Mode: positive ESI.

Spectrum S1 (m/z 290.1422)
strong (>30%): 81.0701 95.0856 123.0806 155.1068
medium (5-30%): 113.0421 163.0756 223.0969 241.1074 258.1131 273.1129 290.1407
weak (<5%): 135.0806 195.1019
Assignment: Low-mass fragments fit 155.1068 C9H15O2+, 123.0806 C8H11O+, 95.0856 C7H11+, 81.0701 C6H9+. tR 6.0 min.

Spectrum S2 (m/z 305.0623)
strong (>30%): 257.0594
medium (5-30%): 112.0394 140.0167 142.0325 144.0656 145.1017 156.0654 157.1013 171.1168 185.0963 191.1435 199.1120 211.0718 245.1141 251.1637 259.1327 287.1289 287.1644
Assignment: Low-mass fragments fit 144.0656 C6H10NO3+, 112.0394 C5H6NO2+. tR 6.0 min.

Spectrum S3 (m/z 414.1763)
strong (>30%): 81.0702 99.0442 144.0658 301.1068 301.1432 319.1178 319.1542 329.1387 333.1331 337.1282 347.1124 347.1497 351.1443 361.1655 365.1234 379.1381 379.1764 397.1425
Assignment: Low-mass fragments fit 144.0658 C6H10NO3+, 99.0442 C5H7O2+, 81.0702 C6H9+. tR 6.0 min.

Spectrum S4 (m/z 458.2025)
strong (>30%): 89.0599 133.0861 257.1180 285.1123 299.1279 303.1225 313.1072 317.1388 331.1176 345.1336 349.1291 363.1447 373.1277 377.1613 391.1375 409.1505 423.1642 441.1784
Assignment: Low-mass fragments fit 133.0861 C6H13O3+, 89.0599 C4H9O2+. Often a marker: 133.0861 (polyethylene glycol unit), 89.0599 (polyethylene glycol unit); isomers are possible. tR 6.1 min.

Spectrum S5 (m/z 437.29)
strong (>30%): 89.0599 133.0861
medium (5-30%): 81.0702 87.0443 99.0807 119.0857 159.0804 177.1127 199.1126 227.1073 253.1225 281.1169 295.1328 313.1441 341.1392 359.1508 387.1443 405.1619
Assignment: Low-mass fragments fit 133.0861 C6H13O3+, 119.0857 C9H11+, 99.0807 C6H11O+, 89.0599 C4H9O2+, 87.0443 C4H7O2+, 81.0702 C6H9+. Often a marker: 133.0861 (polyethylene glycol unit), 89.0599 (polyethylene glycol unit); isomers are possible. tR 6.1 min.

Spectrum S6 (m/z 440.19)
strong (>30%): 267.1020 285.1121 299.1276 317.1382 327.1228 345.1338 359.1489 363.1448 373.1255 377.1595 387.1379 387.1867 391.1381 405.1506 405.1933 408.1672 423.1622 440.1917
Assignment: No confident match or formula. tR 6.1 min.

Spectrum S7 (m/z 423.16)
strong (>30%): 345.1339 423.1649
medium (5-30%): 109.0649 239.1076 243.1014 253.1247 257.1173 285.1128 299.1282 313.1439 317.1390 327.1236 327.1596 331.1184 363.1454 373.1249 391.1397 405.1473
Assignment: Reads as calcium adduct ion (CaC16H33NO7S+). (p = 0.66). tR 6.1 min.

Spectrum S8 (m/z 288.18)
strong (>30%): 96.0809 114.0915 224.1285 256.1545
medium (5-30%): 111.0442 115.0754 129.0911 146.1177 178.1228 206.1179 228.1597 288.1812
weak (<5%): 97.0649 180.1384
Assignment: Low-mass fragments fit 146.1177 C7H16NO2+, 129.0911 C7H13O2+, 115.0754 C6H11O2+, 114.0915 C6H12NO+, 111.0442 C6H7O2+, 96.0809 C6H10N+. tR 6.1 min.

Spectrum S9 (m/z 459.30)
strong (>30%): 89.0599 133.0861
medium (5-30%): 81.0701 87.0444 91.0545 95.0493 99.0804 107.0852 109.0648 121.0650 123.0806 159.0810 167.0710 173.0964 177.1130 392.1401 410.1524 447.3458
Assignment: Low-mass fragments fit 167.0710 C9H11O3+, 133.0861 C6H13O3+, 123.0806 C8H11O+, 121.0650 C8H9O+, 109.0648 C7H9O+, 107.0852 C8H11+, 99.0804 C6H11O+, 95.0493 C6H7O+, 91.0545 C7H7+, 89.0599 C4H9O2+, 87.0444 C4H7O2+, 81.0701 C6H9+. Often a marker: 133.0861 (polyethylene glycol unit), 89.0599 (polyethylene glycol unit); isomers are possible. tR 6.1 min.

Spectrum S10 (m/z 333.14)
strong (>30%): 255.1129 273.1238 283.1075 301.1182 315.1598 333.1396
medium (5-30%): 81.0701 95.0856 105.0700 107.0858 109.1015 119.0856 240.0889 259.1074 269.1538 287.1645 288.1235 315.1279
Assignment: Likely metal adduct ion. (p = 0.58). tR 6.1 min.

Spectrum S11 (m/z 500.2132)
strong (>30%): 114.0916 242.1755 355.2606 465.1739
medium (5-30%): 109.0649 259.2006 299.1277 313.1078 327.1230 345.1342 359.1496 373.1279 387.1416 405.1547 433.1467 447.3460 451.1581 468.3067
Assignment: Low-mass fragments fit 114.0916 C6H12NO+, 109.0649 C7H9O+. tR 6.2 min.

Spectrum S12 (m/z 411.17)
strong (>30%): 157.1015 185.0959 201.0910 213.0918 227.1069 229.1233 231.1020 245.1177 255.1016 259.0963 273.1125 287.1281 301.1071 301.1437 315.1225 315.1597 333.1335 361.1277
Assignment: Reads as calcium adduct ion (CaC16H34NO6Cl+). (p = 0.74). tR 6.2 min.

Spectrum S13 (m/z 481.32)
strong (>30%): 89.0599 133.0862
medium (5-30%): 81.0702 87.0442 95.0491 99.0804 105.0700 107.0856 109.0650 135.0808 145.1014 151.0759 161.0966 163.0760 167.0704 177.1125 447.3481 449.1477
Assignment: Low-mass fragments fit 151.0759 C9H11O2+, 145.1014 C11H13+, 135.0808 C9H11O+, 133.0862 C6H13O3+, 109.0650 C7H9O+, 107.0856 C8H11+, 105.0700 C8H9+, 99.0804 C6H11O+, 95.0491 C6H7O+, 89.0599 C4H9O2+, 87.0442 C4H7O2+, 81.0702 C6H9+. Often a marker: 133.0862 (polyethylene glycol unit), 89.0599 (polyethylene glycol unit); isomers are possible. tR 6.2 min.

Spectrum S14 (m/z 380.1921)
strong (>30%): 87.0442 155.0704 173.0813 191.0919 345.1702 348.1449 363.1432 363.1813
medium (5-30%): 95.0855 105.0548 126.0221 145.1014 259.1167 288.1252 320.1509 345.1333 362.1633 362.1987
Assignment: Low-mass fragments fit 173.0813 C8H13O4+, 155.0704 C8H11O3+, 145.1014 C11H13+, 105.0548 C4H9O3+, 95.0855 C7H11+, 87.0442 C4H7O2+. tR 6.2 min.

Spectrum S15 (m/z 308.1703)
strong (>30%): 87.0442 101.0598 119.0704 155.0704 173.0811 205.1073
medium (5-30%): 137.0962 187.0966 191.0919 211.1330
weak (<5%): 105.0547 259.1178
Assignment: Low-mass fragments fit 173.0811 C8H13O4+, 119.0704 C5H11O3+, 101.0598 C5H9O2+, 87.0442 C4H7O2+. tR 6.2 min.

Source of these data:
Source given for the study: environmental samples
Instrument: Q Exactive
Preparation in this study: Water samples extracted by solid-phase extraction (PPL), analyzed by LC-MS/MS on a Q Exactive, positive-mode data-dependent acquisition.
Extract: solid-phase extraction (PPL)
Setting: coral reef, Moorea
Material: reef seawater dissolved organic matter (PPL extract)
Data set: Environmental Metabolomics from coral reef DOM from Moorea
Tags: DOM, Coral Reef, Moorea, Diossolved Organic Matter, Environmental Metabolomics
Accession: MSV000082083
